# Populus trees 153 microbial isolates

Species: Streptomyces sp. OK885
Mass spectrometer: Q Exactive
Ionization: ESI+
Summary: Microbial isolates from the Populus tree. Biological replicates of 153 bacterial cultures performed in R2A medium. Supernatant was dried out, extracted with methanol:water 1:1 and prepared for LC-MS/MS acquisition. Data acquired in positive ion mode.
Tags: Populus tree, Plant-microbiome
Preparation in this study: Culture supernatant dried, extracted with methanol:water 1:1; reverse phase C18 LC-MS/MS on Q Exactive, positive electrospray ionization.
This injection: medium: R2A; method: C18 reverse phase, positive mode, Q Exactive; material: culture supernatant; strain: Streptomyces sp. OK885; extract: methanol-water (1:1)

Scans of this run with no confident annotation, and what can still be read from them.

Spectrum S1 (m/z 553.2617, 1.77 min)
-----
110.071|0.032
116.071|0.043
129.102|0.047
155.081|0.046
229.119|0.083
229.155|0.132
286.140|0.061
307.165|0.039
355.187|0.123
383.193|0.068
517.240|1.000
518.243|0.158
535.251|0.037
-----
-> Best ion formula, uncertain: C24H37N6O9+. This ion alone may not settle the call. Confidence 0.79.
Fragment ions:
m/z 116.071 C5H10NO2+
m/z 155.081 C7H11N2O2+
m/z 229.119 C10H17N2O4+
m/z 229.155 C11H21N2O3+
m/z 286.140 C12H20N3O5+
m/z 383.193 C17H27N4O6+
m/z 517.240 C24H33N6O7+ (loss of 2 H2O)

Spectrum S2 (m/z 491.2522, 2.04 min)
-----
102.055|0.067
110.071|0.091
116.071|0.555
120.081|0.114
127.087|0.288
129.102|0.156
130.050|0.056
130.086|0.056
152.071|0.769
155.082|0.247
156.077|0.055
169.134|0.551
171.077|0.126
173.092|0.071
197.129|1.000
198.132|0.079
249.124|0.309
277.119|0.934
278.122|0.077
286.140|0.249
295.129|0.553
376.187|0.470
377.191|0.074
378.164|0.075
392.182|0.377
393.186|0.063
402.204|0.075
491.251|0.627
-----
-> Low-mass fragments fit 173.092 C7H13N2O3+, 171.077 C7H11N2O3+, 169.134 C9H17N2O+, 156.077 C6H10N3O2+, 155.082 C7H11N2O2+, 152.071 C8H10NO2+, 130.086 C6H12NO2+, 130.050 C5H8NO3+, 127.087 C6H11N2O+, 116.071 C5H10NO2+, 110.071 C5H8N3+, 102.055 C4H8NO2+. Formula: undetermined. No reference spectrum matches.

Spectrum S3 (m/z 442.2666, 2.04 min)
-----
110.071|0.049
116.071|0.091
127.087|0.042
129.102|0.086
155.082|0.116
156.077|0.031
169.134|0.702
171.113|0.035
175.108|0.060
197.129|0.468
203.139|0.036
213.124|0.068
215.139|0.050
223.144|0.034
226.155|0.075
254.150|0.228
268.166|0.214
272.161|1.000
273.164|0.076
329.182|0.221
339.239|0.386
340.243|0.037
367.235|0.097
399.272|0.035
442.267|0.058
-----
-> [M+H]+ of C20H35N5O6; a weak lead is CCC(C)C(N)C(=O)N1CCCC1C(=O)NCC(=O)NC(C(=O)NCC(=O)O)C(C)C or something close to it. Confidence 0.51.
Fragment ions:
m/z 110.071 C5H8N3+
m/z 116.071 C5H10NO2+
m/z 127.087 C6H11N2O+
m/z 155.082 C7H11N2O2+
m/z 169.134 C9H17N2O+
m/z 175.108 C7H15N2O3+
m/z 197.129 C10H17N2O2+
m/z 213.124 C10H17N2O3+
m/z 215.139 C10H19N2O3+
m/z 226.155 C11H20N3O2+
m/z 254.150 C12H20N3O3+
m/z 268.166 C13H22N3O3+
m/z 272.161 C12H22N3O4+
m/z 329.182 C14H25N4O5+
m/z 339.239 C17H31N4O3+
m/z 367.235 C18H31N4O4+ (loss of C2H5NO2)
m/z 442.267 precursor

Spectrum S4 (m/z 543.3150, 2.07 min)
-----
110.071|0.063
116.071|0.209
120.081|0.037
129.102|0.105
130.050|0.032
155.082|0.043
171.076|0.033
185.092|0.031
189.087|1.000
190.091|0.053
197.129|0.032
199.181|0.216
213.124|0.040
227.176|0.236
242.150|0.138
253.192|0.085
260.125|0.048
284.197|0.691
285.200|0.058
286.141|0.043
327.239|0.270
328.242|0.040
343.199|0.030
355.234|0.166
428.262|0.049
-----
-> Low-mass fragments fit 116.071 C5H10NO2+, 110.071 C5H8N3+. Formula: undetermined. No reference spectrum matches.

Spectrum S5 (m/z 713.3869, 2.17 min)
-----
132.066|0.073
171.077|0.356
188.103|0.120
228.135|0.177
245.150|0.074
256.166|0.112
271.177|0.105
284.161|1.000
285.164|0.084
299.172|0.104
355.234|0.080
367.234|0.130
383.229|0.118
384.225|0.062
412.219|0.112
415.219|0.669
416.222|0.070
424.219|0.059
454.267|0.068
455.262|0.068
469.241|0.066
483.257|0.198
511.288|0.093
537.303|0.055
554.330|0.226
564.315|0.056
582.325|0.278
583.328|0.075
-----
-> Low-mass fragments fit 171.077 C7H11N2O3+, 132.066 C5H10NO3+. Ranked ion formulas (unconfirmed): C36H53N6O9+ 0.09. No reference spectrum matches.

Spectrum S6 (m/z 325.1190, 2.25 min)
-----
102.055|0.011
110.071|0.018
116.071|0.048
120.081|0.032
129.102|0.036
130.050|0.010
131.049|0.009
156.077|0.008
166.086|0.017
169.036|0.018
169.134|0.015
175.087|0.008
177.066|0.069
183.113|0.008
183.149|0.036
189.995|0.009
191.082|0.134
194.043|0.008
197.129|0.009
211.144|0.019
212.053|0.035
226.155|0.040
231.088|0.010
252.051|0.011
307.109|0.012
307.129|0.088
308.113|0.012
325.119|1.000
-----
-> Best ion formula, uncertain: C13H22N2NaO4S+. This ion alone may not settle the call. Confidence 0.75.
Fragment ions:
m/z 102.055 C4H8NO2+
m/z 116.071 C5H10NO2+
m/z 130.050 C5H8NO3+
m/z 131.049 C9H7O+
m/z 166.086 C9H12NO2+
m/z 169.134 C9H17N2O+
m/z 175.087 C10H11N2O+
m/z 177.066 C9H9N2O2+
m/z 183.113 C9H15N2O2+
m/z 183.149 C10H19N2O+
m/z 191.082 C10H11N2O2+
m/z 194.043 C7H9NNaO4+
m/z 197.129 C10H17N2O2+
m/z 211.144 C11H19N2O2+
m/z 307.109 C13H20N2NaO3S+ (loss of H2O)
m/z 325.119 precursor

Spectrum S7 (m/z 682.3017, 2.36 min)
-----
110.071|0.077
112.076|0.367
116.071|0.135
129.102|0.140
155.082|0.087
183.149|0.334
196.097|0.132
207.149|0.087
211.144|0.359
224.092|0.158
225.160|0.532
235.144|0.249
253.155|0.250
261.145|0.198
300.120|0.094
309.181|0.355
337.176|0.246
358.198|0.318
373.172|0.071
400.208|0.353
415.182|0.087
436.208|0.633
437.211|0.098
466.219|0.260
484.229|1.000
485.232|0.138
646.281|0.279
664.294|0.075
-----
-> Mass differences fit 2 H2O to 646.281, C12H20O10 to 358.198. Low-mass fragments fit 155.082 C7H11N2O2+, 116.071 C5H10NO2+, 112.076 C6H10NO+, 110.071 C5H8N3+. Ranked ion formulas (unconfirmed): C28H48N3O16+ 0.17; C32H48N3O11S+ 0.10. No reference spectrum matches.

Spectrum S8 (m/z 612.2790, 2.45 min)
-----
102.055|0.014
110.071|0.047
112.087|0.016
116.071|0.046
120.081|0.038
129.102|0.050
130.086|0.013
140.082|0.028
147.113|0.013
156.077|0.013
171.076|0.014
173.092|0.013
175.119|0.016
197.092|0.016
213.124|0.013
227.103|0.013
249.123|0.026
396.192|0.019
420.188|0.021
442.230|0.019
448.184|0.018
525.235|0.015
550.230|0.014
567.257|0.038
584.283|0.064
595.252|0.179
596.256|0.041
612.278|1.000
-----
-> Mass differences fit NH3 to 595.252, CO to 584.283, CH3NO to 567.257. Low-mass fragments fit 173.092 C7H13N2O3+, 171.076 C7H11N2O3+, 156.077 C6H10N3O2+, 147.113 C6H15N2O2+, 140.082 C6H10N3O+, 130.086 C6H12NO2+, 116.071 C5H10NO2+, 112.087 C5H10N3+, 110.071 C5H8N3+, 102.055 C4H8NO2+. Commonly read as 110.071 (histidine immonium), though other structures fit. Ranked ion formulas (unconfirmed): C28H42N3O12+ 0.15. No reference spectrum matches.

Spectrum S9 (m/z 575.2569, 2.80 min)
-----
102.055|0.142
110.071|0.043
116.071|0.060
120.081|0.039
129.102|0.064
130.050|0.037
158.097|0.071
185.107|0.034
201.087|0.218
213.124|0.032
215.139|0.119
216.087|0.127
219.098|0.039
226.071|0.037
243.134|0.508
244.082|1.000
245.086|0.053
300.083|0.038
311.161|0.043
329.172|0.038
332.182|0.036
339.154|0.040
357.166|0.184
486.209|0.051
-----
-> Low-mass fragments fit 158.097 C11H12N+, 116.071 C5H10NO2+, 102.055 C4H8NO2+. Formula: undetermined. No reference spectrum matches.

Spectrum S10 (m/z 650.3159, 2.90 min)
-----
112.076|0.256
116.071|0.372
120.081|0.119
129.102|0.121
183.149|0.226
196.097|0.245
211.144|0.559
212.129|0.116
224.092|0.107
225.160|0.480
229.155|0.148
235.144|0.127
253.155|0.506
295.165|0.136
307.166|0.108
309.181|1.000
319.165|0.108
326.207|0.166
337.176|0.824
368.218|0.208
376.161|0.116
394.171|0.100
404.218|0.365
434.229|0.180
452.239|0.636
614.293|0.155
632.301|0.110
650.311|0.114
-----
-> Best ion formula, uncertain: C29H44N7O10+. This ion alone may not settle the call. Confidence 0.53.
Fragment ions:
m/z 112.076 C6H10NO+
m/z 116.071 C5H10NO2+
m/z 183.149 C10H19N2O+
m/z 196.097 C10H14NO3+
m/z 211.144 C11H19N2O2+
m/z 212.129 C11H18NO3+
m/z 224.092 C11H14NO4+
m/z 225.160 C12H21N2O2+
m/z 229.155 C11H21N2O3+
m/z 235.144 C13H19N2O2+
m/z 253.155 C13H21N2O3+
m/z 295.165 C15H23N2O4+
m/z 307.166 C16H23N2O4+
m/z 309.181 C16H25N2O4+
m/z 319.165 C17H23N2O4+
m/z 326.207 C16H28N3O4+
m/z 337.176 C17H25N2O5+
m/z 368.218 C18H30N3O5+
m/z 404.218 C21H30N3O5+
m/z 434.229 C22H32N3O6+
m/z 614.293 C29H40N7O8+ (loss of 2 H2O)
m/z 650.311 precursor

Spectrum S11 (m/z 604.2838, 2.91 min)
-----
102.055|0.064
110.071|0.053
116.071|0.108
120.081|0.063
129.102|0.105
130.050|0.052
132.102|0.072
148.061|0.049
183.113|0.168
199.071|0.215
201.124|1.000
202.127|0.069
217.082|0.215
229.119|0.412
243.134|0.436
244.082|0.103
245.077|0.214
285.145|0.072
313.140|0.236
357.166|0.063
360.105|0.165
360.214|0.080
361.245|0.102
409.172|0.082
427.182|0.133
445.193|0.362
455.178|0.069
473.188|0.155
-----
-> Ion C25H42N5O12+, likely [M+H]+ of C25H41N5O12; structure open. This scan alone may not settle the call. Confidence 0.88.
Fragment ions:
m/z 102.055 C4H8NO2+
m/z 110.071 C5H8N3+
m/z 116.071 C5H10NO2+
m/z 130.050 C5H8NO3+
m/z 132.102 C6H14NO2+
m/z 148.061 C5H10NO4+
m/z 183.113 C9H15N2O2+
m/z 199.071 C8H11N2O4+
m/z 201.124 C9H17N2O3+
m/z 217.082 C8H13N2O5+
m/z 229.119 C10H17N2O4+
m/z 243.134 C11H19N2O4+
m/z 244.082 C10H14NO6+
m/z 245.077 C9H13N2O6+
m/z 285.145 C13H21N2O5+
m/z 313.140 C14H21N2O6+
m/z 357.166 C16H25N2O7+
m/z 360.105 C13H18N3O9+
m/z 360.214 C16H30N3O6+
m/z 361.245 C16H33N4O5+
m/z 445.193 C18H29N4O9+
m/z 455.178 C19H27N4O9+
m/z 473.188 C19H29N4O10+

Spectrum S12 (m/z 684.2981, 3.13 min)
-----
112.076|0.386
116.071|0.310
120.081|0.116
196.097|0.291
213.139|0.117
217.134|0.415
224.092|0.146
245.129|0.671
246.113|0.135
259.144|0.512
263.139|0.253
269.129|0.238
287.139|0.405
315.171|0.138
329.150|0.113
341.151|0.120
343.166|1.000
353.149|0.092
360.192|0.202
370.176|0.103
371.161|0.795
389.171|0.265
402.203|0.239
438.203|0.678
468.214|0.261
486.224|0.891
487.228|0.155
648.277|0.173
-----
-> Mass differences fit 2 H2O to 648.277, C12H20O10 to 360.192. Ranked ion formulas (unconfirmed): C31H46N3O14+ 0.55. If right, neutral C31H45N3O14, [M+H]+. Under C31H46N3O14+: main product ions: 648.277 C31H42N3O12+, 486.224 C25H32N3O7+, 402.203 C21H28N3O5+, 389.171 C20H25N2O6+, 371.161 C20H23N2O5+, 370.176 C20H24N3O4+, 360.192 C19H26N3O4+, 353.149 C20H21N2O4+, 343.166 C19H23N2O4+, 341.151 C19H21N2O4+, 329.150 C18H21N2O4+, 315.171 C18H23N2O3+, 287.139 C16H19N2O3+, 269.129 C16H17N2O2+, 263.139 C14H19N2O3+, 259.144 C15H19N2O2+, 246.113 C14H16NO3+, 245.129 C14H17N2O2+, 224.092 C11H14NO4+, 217.134 C13H17N2O+, 213.139 C14H17N2+, 196.097 C10H14NO3+, 116.071 C5H10NO2+, 112.076 C6H10NO+. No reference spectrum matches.

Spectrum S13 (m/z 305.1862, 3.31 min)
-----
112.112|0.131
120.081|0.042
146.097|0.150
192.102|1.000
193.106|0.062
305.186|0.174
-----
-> Ion C17H25N2O3+, likely [M+H]+ of C17H24N2O3; structure open. Class: Carboxylic acids and derivatives. Confidence 0.76.
Fragment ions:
m/z 112.112 C7H14N+
m/z 146.097 C10H12N+
m/z 192.102 C11H14NO2+
m/z 305.186 precursor

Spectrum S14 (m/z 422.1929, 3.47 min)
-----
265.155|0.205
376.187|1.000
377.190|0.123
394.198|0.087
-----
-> Mass differences fit CH2O2 to 376.187. Ranked ion formulas (unconfirmed): C20H28N3O7+ 0.80. If right, neutral C20H27N3O7, [M+H]+. Under C20H28N3O7+: fragments: 394.198 C19H28N3O6+, 376.187 C19H26N3O5+, 265.155 C14H21N2O3+. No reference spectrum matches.

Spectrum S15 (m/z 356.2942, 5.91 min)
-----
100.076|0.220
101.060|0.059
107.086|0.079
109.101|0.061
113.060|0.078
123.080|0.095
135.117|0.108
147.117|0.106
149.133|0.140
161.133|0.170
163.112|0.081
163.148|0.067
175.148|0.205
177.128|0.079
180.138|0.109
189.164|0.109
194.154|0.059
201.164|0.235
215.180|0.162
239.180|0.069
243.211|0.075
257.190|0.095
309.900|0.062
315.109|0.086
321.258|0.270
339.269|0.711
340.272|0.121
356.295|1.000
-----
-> Ion C24H38NO+, likely [M+H-2H2O]+ of C24H41NO3; structure open. Confidence 0.74.
Structure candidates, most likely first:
CC(CCC(N)=O)C1CCC2C3C(O)CC4CC(O)CCC4(C)C3CCC12C as [M+H-2H2O]+ (0.16)
CC(CCC(N)=O)C1CCC2C3CC(O)C4CC(O)CCC4(C)C3CCC12C as [M+H-2H2O]+ (in silico) (0.11)
CC(CCC(N)=O)C1CCC2C3=CCC4CC(O)CCC4(C)C3CCC21C as [M+H-H2O]+ (0.10)
something else (0.63)
Fragment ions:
m/z 100.076 C5H10NO+
m/z 107.086 C8H11+
m/z 109.101 C8H13+
m/z 123.080 C8H11O+
m/z 135.117 C10H15+
m/z 147.117 C11H15+
m/z 149.133 C11H17+
m/z 161.133 C12H17+
m/z 163.112 C11H15O+
m/z 163.148 C12H19+
m/z 175.148 C13H19+
m/z 177.128 C12H17O+
m/z 180.138 C11H18NO+
m/z 189.164 C14H21+
m/z 194.154 C12H20NO+
m/z 201.164 C15H21+
m/z 215.180 C16H23+
m/z 239.180 C18H23+
m/z 243.211 C18H27+
m/z 257.190 C18H25O+ (loss of C6H13N)
m/z 321.258 C24H33+ (loss of H2O + NH3)
m/z 339.269 C24H35O+ (loss of NH3)
m/z 356.295 precursor

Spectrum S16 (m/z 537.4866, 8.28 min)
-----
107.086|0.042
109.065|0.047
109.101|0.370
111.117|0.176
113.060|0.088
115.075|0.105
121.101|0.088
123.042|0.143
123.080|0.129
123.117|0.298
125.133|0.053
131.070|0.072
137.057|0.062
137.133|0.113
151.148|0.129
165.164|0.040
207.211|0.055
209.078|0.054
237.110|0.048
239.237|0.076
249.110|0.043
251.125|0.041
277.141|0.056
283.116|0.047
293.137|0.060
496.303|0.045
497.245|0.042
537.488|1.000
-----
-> Low-mass fragments fit 165.164 C12H21+, 151.148 C11H19+, 137.133 C10H17+, 131.070 C6H11O3+, 125.133 C9H17+, 123.117 C9H15+, 123.080 C8H11O+, 121.101 C9H13+, 115.075 C6H11O2+, 113.060 C6H9O2+, 111.117 C8H15+, 109.101 C8H13+, 109.065 C7H9O+, 107.086 C8H11+. Ranked ion formulas (unconfirmed): C34H65O4+ 0.20. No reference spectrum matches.
